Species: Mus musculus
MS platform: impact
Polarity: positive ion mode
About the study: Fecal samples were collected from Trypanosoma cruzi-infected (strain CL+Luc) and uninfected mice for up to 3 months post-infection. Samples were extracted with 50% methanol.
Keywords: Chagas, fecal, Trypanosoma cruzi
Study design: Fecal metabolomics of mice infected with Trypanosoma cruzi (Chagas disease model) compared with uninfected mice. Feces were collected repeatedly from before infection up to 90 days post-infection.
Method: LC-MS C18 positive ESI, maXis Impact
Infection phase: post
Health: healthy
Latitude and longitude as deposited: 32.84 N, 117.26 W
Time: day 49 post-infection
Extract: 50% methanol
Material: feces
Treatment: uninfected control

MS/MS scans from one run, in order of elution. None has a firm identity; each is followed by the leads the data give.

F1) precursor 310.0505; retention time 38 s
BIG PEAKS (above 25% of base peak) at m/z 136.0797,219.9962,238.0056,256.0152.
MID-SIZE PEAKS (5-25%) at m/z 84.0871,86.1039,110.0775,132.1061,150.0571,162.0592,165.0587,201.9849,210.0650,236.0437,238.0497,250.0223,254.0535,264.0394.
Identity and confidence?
Tentative formulas, best first: C12H12N3O5S+ (61% of fragment height).

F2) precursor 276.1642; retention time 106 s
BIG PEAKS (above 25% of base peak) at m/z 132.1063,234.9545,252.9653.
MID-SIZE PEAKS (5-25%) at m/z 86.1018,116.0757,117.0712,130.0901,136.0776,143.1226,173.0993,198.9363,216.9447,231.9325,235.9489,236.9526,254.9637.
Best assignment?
Unassigned.

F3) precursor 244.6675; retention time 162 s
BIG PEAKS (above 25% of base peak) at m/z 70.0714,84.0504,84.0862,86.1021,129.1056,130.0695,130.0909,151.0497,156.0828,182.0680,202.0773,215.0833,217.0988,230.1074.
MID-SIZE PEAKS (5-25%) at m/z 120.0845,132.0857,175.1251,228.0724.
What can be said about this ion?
Not annotated.

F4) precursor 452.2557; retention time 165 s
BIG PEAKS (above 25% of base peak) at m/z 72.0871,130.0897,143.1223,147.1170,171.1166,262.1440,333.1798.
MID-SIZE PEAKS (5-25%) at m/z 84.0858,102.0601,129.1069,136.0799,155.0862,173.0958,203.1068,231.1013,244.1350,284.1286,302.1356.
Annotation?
Unknown.

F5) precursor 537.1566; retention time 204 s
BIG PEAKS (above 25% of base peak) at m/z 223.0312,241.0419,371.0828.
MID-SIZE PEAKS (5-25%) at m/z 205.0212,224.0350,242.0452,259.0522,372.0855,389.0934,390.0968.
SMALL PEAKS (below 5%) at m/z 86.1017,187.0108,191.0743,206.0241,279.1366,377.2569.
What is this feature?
Tentative formulas, best first: C24H29N2O10S+ (95% of fragment height).

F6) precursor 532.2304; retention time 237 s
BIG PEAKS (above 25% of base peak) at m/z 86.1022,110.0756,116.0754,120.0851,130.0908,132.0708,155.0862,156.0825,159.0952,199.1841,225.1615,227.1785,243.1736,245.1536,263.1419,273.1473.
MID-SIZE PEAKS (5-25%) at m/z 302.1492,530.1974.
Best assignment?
Not annotated.

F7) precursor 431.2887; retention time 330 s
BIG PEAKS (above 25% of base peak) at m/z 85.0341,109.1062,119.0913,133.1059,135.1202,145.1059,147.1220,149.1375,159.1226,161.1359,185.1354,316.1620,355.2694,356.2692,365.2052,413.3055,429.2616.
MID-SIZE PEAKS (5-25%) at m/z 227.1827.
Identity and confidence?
Unknown.

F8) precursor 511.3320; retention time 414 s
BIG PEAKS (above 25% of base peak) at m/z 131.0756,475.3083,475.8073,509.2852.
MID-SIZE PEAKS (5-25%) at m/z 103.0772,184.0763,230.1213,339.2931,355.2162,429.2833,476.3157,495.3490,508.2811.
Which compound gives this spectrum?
Neutral losses: 2 H2O to 475.3083.

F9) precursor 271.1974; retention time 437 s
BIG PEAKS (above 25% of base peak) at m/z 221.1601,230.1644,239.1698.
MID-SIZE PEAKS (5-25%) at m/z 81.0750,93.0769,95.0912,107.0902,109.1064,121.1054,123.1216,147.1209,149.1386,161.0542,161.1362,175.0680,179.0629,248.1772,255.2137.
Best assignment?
Neutral losses: CH4O to 239.1698.

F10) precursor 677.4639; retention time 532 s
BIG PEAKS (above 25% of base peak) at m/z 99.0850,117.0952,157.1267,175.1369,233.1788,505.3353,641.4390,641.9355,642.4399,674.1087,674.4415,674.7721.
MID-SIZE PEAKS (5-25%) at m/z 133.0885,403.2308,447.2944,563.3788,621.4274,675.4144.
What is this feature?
Neutral losses: 2 H2O to 641.4390.
